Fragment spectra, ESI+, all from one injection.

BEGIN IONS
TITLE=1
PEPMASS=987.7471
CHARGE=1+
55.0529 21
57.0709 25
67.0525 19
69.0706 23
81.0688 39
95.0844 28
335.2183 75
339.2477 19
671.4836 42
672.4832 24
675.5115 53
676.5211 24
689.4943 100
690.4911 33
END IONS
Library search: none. No formula scored well. Fragments with one fitting formula: 69.0706 C5H9+, 57.0709 C4H9+, 55.0529 C4H7+. Observed at 212 s.

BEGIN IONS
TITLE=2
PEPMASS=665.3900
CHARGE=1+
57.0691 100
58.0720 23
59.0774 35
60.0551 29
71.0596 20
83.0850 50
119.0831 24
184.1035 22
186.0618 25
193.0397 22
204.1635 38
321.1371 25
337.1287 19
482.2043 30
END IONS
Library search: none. No formula scored well. Fragments with one fitting formula: 83.0850 C6H11+, 71.0596 C3H7N2+, 57.0691 C4H9+. Observed at 190 s.

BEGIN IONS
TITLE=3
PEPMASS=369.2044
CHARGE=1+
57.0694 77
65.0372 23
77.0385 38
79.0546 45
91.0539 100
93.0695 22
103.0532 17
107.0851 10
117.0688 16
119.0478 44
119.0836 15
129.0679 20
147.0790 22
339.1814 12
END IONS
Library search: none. No formula scored well. Fragments with one fitting formula: 79.0546 C6H7+, 77.0385 C6H5+, 57.0694 C4H9+. Observed at 144 s.

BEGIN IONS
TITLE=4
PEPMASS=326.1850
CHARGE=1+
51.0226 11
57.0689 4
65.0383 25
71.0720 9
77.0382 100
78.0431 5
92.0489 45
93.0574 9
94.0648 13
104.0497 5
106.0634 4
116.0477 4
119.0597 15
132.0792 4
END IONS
C19H24N3O2+; most likely C19H23N3O2 as [M+H]+. No structure assigned. Confidence 0.88. Observed at 88 s.
Annotated peaks: 51.0226: C4H3+; 65.0383: C5H5+; 77.0382: C6H5+; 92.0489: C6H6N+; 94.0648: C6H8N+; 104.0497: C7H6N+; 116.0477: C8H6N+; 119.0597: C7H7N2+

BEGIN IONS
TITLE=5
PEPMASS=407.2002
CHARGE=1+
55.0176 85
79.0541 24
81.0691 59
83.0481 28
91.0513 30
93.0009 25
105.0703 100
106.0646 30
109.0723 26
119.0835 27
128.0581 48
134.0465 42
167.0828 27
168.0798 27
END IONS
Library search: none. No formula scored well. Fragments with one fitting formula: 105.0703 C8H9+, 79.0541 C6H7+, 55.0176 C3H3O+. Observed at 87 s.

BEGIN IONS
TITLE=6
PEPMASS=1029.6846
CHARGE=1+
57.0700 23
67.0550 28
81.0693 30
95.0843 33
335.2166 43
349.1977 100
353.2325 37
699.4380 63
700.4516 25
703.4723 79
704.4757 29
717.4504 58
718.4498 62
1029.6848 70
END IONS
Ion formula probably C57H98NaO14+. This ion alone may not settle the call. Confidence 0.54. Observed at 177 s.
Annotated peaks: 57.0700: C4H9+; 67.0550: C5H7+; 81.0693: C6H9+; 335.2166: C18H32NaO4+; 353.2325: C20H33O5+; 1029.6848: C57H98NaO14+ precursor

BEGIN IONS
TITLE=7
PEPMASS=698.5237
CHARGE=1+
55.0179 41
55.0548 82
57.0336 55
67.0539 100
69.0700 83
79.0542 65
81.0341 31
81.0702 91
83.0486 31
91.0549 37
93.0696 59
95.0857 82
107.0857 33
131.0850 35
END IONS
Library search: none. Tentative formulas, best first: C39H72NO9+ (score 0.09, explains 93%). Fragments with one fitting formula: 107.0857 C8H11+, 95.0857 C7H11+, 81.0702 C6H9+, 79.0542 C6H7+, 69.0700 C5H9+, 57.0336 C3H5O+, 55.0548 C4H7+, 55.0179 C3H3O+. Observed at 173 s.

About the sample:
Organism: Antarctic bacteria
Mass spectrometer: Agilent QTOF
Medium: ISP4
Project: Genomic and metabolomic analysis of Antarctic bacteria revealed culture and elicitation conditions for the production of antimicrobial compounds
